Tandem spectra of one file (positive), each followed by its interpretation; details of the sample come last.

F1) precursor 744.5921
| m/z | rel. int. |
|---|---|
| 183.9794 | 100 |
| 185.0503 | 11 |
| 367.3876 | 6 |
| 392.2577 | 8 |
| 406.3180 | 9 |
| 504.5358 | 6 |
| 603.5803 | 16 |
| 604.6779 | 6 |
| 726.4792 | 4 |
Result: Tentative composition C42H83NO7P+. tR 3703 s.

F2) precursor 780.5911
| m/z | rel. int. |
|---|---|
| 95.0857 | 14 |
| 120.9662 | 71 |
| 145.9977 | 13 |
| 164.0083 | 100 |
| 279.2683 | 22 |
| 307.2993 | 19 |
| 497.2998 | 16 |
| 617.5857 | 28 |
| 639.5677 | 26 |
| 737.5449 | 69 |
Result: Fragments with one fitting formula: 95.0857 C7H11+. tR 3734 s.

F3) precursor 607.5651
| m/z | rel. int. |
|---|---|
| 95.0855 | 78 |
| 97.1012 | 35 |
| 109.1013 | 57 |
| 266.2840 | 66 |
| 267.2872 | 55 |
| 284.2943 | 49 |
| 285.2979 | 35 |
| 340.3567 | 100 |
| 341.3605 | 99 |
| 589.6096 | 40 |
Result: Fragments with one fitting formula: 109.1013 C8H13+, 97.1012 C7H13+, 95.0855 C7H11+. tR 3805 s.

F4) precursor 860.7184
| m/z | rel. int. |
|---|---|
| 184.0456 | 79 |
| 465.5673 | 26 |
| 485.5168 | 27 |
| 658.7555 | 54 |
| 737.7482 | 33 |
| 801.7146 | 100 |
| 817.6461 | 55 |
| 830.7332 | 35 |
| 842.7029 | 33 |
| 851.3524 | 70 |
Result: A weak lead: HexCer 43:0;O4, C49H97NO10, [M+H]+. tR 3823 s.

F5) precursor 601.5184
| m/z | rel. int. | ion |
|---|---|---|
| 95.0856 | 82 | C7H11+ |
| 97.1013 | 26 | C7H13+ |
| 107.0856 | 19 | C8H11+ |
| 109.1012 | 50 | C8H13+ |
| 121.1012 | 35 | C9H13+ |
| 123.1168 | 29 | C9H15+ |
| 135.1167 | 32 | C10H15+ |
| 149.1323 | 19 | C11H17+ |
| 265.2523 | 24 | C18H33O+ |
| 601.5182 | 100 | C39H69O4+ precursor |
Result: Likely formula C39H70O5 ([M+H-H2O]+, ion C39H69O4+). tR 3853 s.

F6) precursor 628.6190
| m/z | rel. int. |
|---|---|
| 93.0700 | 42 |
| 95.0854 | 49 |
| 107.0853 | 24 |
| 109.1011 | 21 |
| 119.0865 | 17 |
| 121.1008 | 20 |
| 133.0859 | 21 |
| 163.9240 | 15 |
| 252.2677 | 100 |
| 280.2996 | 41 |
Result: Fragments with one fitting formula: 133.0859 C6H13O3+, 121.1008 C9H13+, 109.1011 C8H13+, 107.0853 C8H11+, 95.0854 C7H11+, 93.0700 C7H9+. tR 3879 s.

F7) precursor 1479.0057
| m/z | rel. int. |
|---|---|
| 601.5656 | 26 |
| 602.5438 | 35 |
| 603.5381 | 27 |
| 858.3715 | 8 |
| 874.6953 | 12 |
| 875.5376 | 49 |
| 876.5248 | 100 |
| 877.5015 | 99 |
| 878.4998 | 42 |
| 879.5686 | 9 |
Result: Tentative composition C81H148NaO17P2+. What was isolated is the M+1 isotope of that ion. tR 3904 s.

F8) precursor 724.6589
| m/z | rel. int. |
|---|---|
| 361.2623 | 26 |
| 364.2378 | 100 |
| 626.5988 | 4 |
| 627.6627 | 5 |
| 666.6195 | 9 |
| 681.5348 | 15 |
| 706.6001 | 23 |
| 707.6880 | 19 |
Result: Tentative formulas, best first: C48H86NO3+, score 0.52. The first would be C48H82O3 as [M+NH4]+. tR 3931 s.

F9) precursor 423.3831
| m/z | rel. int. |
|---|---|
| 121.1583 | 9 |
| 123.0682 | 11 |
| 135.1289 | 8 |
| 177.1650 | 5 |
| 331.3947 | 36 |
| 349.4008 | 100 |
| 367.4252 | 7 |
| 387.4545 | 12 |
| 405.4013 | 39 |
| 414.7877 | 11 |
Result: Ion formula C27H51O3+; adduct and structure open. This scan alone may not settle the call. tR 3964 s.

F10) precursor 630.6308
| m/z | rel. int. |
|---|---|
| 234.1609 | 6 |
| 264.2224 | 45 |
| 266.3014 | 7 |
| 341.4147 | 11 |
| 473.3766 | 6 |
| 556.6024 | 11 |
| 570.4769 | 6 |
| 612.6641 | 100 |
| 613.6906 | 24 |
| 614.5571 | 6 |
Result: Tentative composition C39H82NO4+. What was isolated is the M+2 isotope of that ion. tR 3982 s.

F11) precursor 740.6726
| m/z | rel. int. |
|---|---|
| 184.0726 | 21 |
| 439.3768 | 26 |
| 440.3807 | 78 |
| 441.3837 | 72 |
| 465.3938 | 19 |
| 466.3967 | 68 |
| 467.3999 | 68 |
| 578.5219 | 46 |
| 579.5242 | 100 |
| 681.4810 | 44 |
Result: No annotation. tR 4006 s.

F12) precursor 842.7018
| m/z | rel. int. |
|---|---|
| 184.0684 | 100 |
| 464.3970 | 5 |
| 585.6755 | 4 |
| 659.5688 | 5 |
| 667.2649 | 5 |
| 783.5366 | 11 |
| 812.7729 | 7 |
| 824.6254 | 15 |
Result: Tentative composition C49H97NO7P+. Some main peaks are unassigned, so the spectrum may be mixed. tR 4031 s.

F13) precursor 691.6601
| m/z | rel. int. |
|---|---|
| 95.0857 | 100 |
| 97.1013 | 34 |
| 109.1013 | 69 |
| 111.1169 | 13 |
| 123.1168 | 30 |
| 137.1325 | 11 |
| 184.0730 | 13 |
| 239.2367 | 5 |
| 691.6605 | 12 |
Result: Tentative formulas, best first: C45H87O4+, score 0.84. The first would be C45H86O4 as [M+H]+. If C45H87O4+: fragments: 239.2367 C16H31O+, 137.1325 C10H17+, 123.1168 C9H15+, 111.1169 C8H15+, 109.1013 C8H13+, 97.1013 C7H13+, 95.0857 C7H11+. tR 4113 s.

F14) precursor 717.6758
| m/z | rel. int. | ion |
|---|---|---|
| 95.0856 | 38 | C7H11+ |
| 97.1013 | 22 | C7H13+ |
| 109.1012 | 28 | C8H13+ |
| 111.1168 | 13 | C8H15+ |
| 121.1012 | 14 | C9H13+ |
| 123.1167 | 14 | C9H15+ |
| 135.1168 | 15 | C10H15+ |
| 184.0730 | 9 | C9H12O4+• |
| 265.2520 | 16 | C18H33O+ |
| 717.6739 | 100 | C47H89O4+ precursor |
Result: Tentative composition C47H89O4+. tR 4124 s.

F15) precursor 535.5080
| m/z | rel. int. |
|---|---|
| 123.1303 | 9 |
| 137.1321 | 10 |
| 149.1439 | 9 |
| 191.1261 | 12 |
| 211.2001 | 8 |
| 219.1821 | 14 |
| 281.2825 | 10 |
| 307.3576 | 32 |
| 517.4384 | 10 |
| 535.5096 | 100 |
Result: Fragments with one fitting formula: 137.1321 C10H17+. tR 4217 s.

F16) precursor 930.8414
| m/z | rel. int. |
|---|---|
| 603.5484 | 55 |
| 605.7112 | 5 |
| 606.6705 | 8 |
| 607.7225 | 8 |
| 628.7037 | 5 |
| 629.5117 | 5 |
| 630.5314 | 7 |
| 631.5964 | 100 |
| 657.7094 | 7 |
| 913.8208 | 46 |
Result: Ion formula C59H110NO6+; adduct and structure open. What was isolated is the M+2 isotope of that ion. tR 4275 s.

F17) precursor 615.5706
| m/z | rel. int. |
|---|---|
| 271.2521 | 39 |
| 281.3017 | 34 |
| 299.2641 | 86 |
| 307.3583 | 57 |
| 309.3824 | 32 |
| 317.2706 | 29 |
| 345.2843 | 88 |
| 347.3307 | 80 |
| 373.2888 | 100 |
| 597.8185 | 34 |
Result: No annotation. tR 4333 s.

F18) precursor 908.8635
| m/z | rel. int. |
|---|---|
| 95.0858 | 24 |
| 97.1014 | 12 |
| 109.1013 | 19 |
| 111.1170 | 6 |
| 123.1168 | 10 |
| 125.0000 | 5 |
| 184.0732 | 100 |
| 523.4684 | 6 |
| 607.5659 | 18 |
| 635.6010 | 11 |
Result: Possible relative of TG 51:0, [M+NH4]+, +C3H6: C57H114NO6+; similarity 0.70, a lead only. Fragments with one fitting formula: 123.1168 C9H15+, 111.1170 C8H15+, 109.1013 C8H13+, 97.1014 C7H13+, 95.0858 C7H11+. tR 4366 s.

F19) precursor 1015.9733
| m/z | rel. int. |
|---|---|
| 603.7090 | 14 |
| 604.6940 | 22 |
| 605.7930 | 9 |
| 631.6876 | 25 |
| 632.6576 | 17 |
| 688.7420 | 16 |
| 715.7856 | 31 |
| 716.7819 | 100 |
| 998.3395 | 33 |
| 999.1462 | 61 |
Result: Tentative composition C65H127N2O5+. Another ion of the same compound would help confirm this. tR 4455 s.

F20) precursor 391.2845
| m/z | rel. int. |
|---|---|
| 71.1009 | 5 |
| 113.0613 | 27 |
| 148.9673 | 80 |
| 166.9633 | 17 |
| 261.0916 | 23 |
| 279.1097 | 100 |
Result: Tentative composition C24H39O4+. Some main peaks are unassigned, so the spectrum may be mixed. tR 4871 s.

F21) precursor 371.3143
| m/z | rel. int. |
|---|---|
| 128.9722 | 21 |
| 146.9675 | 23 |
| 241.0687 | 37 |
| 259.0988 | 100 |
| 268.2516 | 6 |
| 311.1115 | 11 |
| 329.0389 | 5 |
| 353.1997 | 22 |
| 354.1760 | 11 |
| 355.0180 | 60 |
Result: Ion formula C22H43O4+; adduct and structure open. This scan alone may not settle the call. Some main peaks are unassigned, so the spectrum may be mixed. tR 5017 s.

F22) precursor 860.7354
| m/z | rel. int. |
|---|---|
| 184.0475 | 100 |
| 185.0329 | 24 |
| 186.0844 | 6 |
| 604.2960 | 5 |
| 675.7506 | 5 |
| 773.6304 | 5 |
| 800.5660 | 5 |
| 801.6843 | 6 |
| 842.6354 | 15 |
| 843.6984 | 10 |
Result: Tentative composition C53H98NO7+. Some main peaks are unassigned, so the spectrum may be mixed. tR 5029 s.

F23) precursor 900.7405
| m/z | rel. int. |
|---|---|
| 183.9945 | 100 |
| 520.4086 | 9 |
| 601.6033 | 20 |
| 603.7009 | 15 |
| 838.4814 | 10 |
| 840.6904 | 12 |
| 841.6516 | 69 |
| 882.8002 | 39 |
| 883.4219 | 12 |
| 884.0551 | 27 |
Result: Tentative composition C52H103NO8P+. tR 5143 s.

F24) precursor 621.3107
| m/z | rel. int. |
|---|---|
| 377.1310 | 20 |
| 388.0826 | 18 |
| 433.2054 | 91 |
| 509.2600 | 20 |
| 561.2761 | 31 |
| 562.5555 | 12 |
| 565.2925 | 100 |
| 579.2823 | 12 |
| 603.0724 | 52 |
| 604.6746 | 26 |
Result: Ion formula C33H51O7P2+; adduct and structure open. This scan alone may not settle the call. tR 5176 s.

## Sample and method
Species: Homo sapiens
MS platform: LTQ Orbitrap Velos
Study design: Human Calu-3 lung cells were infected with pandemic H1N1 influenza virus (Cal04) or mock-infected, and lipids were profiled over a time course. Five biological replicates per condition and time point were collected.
Material: cultured lung cells, lipid extract
Extract: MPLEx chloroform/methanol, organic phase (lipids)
Treatment: mock infection
Strain: Calu-3
Time: 36 h
Method: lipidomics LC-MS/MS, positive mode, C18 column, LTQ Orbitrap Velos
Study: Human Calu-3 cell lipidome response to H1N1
